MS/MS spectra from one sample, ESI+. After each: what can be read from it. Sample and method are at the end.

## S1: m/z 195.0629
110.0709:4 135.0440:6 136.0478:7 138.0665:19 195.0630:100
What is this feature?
Best ion formula, uncertain: C8H12NaO4+. This ion alone may not settle the call. Eluted at 267 s.

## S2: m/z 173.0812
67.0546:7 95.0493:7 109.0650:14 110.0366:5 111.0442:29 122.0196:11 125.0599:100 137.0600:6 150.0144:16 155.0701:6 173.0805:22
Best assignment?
Precursor loses CH2O2 + H2O to 109.0650. Fragment formulas: 137.0600 C8H9O2+, 125.0599 C7H9O2+, 111.0442 C6H7O2+, 109.0650 C7H9O+, 95.0493 C6H7O+, 67.0546 C5H7+. Best ion formula, uncertain: C8H13O4+. Estimated probability 0.83. Eluted at 268 s.

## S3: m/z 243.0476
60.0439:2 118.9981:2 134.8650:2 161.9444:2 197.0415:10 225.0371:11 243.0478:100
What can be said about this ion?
Precursor loses H2O to 225.0371, CH2O2 to 197.0415. No formula scored well. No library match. Eluted at 273 s.

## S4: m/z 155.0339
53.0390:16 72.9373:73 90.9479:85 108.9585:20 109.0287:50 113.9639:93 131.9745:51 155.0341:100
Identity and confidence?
Precursor loses CH2O2 to 109.0287. Fragment formulas: 109.0287 C6H5O2+, 53.0390 C4H5+. Ion C7H7O4+, likely [M+H]+ of C7H6O4; structure open. Some main peaks are unassigned, so the spectrum may be mixed. Eluted at 316 s.

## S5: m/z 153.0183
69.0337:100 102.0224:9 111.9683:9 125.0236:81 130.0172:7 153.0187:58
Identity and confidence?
Precursor loses CO to 125.0236. Main product ions: 125.0236 C6H5O3+, 69.0337 C4H5O+. Ion C7H5O4+, likely [M+H]+ of C7H4O4; structure open. Estimated probability 0.84. Eluted at 429 s.
Chance of each structure for C7H4O4 [M+H]+: 2,3-dihydroxy-7-oxabicyclo[4.2.0]octa-1(6),2,4-trien-8-one, O=C1Oc2ccc(O)c(O)c21, p=4% | furan-2,3,4-tricarbaldehyde, O=Cc1coc(C=O)c1C=O, p=4% | O=C1C=C2OCOC2=CC1=O, p=4% | 1,3-benzodioxole-4,7-dione, O=C1C=CC(=O)C2=C1OCO2, p=4% | something else, p=84%

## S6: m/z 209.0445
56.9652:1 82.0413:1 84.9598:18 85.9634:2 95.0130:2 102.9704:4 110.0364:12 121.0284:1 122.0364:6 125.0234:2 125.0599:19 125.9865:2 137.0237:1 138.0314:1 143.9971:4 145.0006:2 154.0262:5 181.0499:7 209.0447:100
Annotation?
Precursor loses CO to 181.0499. Fragments: 181.0499 C9H9O4+, 125.0599 C7H9O2+. Best ion formula, uncertain: C10H9O5+. Estimated probability 0.81. Eluted at 798 s.

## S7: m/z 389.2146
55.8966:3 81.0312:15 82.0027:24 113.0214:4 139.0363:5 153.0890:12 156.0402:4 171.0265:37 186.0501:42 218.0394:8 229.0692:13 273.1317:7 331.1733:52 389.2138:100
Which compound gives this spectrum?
Tentative formulas, best first: C17H34NaO8+ (82% of fragment height); C23H33O3S+ (59% of fragment height). If right, neutral C17H34O8, [M+Na]+. If C17H34NaO8+: fragments: 331.1733 C14H28NaO7+, 171.0265 C5H8NaO5+. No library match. Eluted at 951 s.

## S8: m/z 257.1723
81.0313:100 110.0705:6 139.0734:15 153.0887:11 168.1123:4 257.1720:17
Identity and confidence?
Assigned ions: 153.0887 C7H14NaO2+, 139.0734 C6H12NaO2+, 81.0313 C3H6NaO+. Best ion formula, uncertain: C12H26NaO4+. Estimated probability 0.51. Eluted at 992 s.
Chance of each structure for C12H26O4 [M+Na]+: 1,1,3,3-tetraethoxy-2-methylpropane, CCOC(OCC)C(C)C(OCC)OCC, p=44% | something else, p=56%

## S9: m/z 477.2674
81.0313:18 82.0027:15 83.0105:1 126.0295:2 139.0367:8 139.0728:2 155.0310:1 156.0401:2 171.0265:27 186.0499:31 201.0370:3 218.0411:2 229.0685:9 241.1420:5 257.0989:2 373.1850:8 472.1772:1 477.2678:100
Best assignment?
Tentative formulas, best first: C21H42NaO10+ (84% of fragment height). If right, neutral C21H42O10, [M+Na]+. If C21H42NaO10+: fragments: 373.1850 C16H30NaO8+, 241.1420 C11H22NaO4+, 229.0685 C8H14NaO6+, 171.0265 C5H8NaO5+, 139.0367 C5H8NaO3+, 81.0313 C3H6NaO+. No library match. Eluted at 1015 s.

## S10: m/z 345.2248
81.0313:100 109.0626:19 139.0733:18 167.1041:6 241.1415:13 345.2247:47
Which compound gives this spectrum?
Tentative formulas, best first: C16H34NaO6+ (84% of fragment height). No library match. Eluted at 1079 s.

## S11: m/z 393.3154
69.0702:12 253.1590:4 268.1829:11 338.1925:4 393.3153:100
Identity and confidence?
Assigned ions: 253.1590 C18H21O+, 69.0702 C5H9+. Tentatively Ergosta-4,6,8(14),22-tetraen-3-one, CC(C)C(C)C=CC(C)C1CCC2=C3C=CC4=CC(=O)CCC4(C)C3CCC21C (C28H40O, [M+H]+). Estimated probability 0.51. Eluted at 1221 s.
Chance of each structure for C28H40O [M+H]+: Ergosta-4,6,8(14),22-tetraen-3-one, CC(C)C(C)C=CC(C)C1CCC2=C3C=CC4=CC(=O)CCC4(C)C3CCC21C, p=51% | something else, p=49%

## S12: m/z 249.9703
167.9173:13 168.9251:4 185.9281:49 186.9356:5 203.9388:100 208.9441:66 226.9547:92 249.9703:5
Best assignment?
Reads as inorganic or metal-containing ion. Estimated probability 0.80. Eluted at 1390 s.

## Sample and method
Sample origin: Camellia sinensis
MS platform: Thermo Q-Exactive Focus
Study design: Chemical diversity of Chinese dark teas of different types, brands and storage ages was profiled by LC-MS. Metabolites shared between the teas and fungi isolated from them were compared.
Material: dark tea leaves
Dataset: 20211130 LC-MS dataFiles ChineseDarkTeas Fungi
